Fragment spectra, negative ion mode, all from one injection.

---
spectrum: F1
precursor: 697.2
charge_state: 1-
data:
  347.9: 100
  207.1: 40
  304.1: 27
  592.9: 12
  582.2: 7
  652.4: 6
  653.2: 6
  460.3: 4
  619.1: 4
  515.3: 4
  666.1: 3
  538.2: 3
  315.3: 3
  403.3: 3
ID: [2M-H]- of C16H19N3O4S; a weak lead is Ampicillin, CC1(C)SC2C(NC(=O)C(N)c3ccccc3)C(=O)N2C1C(=O)O or something close to it. Another ion of the same compound would help confirm this. Estimated probability 0.52. It comes off at 248 s. Energy setting: 35.

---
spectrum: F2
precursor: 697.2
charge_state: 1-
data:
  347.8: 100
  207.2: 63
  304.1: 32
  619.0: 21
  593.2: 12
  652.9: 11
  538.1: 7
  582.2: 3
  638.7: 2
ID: Ion formula probably C32H37N6O8S2-. Another ion of the same compound would help confirm this. It comes off at 245 s. Energy setting: 35.

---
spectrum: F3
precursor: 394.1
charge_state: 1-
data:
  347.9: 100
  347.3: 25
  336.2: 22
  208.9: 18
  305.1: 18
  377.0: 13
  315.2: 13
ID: Ion formula probably C17H20N3O6S-. Another ion of the same compound would help confirm this. It comes off at 240 s. Energy setting: 35.

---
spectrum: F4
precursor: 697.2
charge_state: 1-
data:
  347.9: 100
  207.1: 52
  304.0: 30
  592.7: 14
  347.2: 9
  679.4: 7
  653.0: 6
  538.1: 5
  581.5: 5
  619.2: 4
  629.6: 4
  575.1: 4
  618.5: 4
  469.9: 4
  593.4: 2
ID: Ion formula probably C32H37N6O8S2-. Another ion of the same compound would help confirm this. It comes off at 242 s. Energy setting: 35.

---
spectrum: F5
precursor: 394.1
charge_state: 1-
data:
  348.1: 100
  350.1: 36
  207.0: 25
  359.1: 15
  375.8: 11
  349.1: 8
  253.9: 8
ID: Ion formula probably C17H20N3O6S-. Another ion of the same compound would help confirm this. It comes off at 247 s. Energy setting: 35.

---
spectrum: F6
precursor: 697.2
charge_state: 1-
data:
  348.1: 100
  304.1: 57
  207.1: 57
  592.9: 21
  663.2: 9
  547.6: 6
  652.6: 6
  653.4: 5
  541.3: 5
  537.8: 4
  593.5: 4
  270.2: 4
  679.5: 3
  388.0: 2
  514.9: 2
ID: [2M-H]- of C16H19N3O4S; a weak lead is Ampicillin, CC1(C)SC2C(NC(=O)C(N)c3ccccc3)C(=O)N2C1C(=O)O or something close to it. Another ion of the same compound would help confirm this. Estimated probability 0.67. It comes off at 252 s. Energy setting: 35.

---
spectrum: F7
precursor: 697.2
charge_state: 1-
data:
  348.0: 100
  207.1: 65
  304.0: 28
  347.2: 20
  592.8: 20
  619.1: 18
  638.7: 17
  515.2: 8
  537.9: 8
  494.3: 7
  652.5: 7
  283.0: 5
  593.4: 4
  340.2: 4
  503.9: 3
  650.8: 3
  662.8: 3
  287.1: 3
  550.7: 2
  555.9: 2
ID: [2M-H]- of C16H19N3O4S; a weak lead is Ampicillin, CC1(C)SC2C(NC(=O)C(N)c3ccccc3)C(=O)N2C1C(=O)O or something close to it. Another ion of the same compound would help confirm this. Estimated probability 0.67. It comes off at 238 s. Energy setting: 35.

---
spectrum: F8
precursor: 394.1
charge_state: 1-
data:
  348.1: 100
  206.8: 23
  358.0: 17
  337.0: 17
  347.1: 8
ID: Ion formula probably C17H20N3O6S-. Another ion of the same compound would help confirm this. It comes off at 252 s. Energy setting: 35.

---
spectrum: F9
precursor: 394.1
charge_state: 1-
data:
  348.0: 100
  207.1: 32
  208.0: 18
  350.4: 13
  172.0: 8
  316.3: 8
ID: Ion formula probably C17H20N3O6S-. Another ion of the same compound would help confirm this. It comes off at 241 s. Energy setting: 35.

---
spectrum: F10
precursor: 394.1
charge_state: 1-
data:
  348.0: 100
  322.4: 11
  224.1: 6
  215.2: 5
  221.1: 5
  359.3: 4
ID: Ion formula probably C17H20N3O6S-. Another ion of the same compound would help confirm this. It comes off at 254 s. Energy setting: 35.

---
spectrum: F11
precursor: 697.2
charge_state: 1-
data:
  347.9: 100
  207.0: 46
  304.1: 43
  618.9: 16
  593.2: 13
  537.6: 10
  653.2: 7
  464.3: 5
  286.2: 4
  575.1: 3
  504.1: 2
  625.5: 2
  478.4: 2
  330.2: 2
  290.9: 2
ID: [2M-H]- of C16H19N3O4S; a weak lead is Ampicillin, CC1(C)SC2C(NC(=O)C(N)c3ccccc3)C(=O)N2C1C(=O)O or something close to it. Another ion of the same compound would help confirm this. Estimated probability 0.62. It comes off at 243 s. Energy setting: 35.

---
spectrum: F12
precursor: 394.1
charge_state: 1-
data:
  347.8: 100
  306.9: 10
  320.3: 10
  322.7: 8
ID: Ion formula probably C17H20N3O6S-. Another ion of the same compound would help confirm this. It comes off at 249 s. Energy setting: 35.

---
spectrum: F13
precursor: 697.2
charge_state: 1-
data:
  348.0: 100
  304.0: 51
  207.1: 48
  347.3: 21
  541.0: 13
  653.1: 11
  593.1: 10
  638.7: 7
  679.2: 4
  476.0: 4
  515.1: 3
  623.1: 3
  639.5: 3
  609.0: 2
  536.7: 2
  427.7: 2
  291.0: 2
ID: [2M-H]- of C16H19N3O4S; a weak lead is Ampicillin, CC1(C)SC2C(NC(=O)C(N)c3ccccc3)C(=O)N2C1C(=O)O or something close to it. Another ion of the same compound would help confirm this. Estimated probability 0.66. It comes off at 239 s. Energy setting: 35.

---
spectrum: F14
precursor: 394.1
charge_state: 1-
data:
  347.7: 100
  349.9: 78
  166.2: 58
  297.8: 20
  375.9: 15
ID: Ion formula probably C17H20N3O6S-. Another ion of the same compound would help confirm this. It comes off at 245 s. Energy setting: 35.

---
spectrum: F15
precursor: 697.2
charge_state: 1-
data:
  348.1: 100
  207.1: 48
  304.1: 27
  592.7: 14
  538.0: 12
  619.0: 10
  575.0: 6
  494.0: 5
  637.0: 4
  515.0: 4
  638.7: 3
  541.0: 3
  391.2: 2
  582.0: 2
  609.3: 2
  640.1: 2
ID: [2M-H]- of C16H19N3O4S; a weak lead is Ampicillin, CC1(C)SC2C(NC(=O)C(N)c3ccccc3)C(=O)N2C1C(=O)O or something close to it. Another ion of the same compound would help confirm this. Estimated probability 0.51. It comes off at 250 s. Energy setting: 35.

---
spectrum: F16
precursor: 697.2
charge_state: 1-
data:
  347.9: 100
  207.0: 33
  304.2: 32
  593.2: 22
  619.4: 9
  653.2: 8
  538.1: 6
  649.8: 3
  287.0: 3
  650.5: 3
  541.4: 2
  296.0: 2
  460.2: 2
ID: Ion formula probably C32H37N6O8S2-. Another ion of the same compound would help confirm this. It comes off at 247 s. Energy setting: 35.

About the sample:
Listed for the study as a whole: Jatropha curcas, blank sample
Instrument: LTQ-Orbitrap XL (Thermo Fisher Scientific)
Sample: isolate: KDRI2022_SE15_JC0001; organism: Jatropha curcas; tissue: fruit
Study: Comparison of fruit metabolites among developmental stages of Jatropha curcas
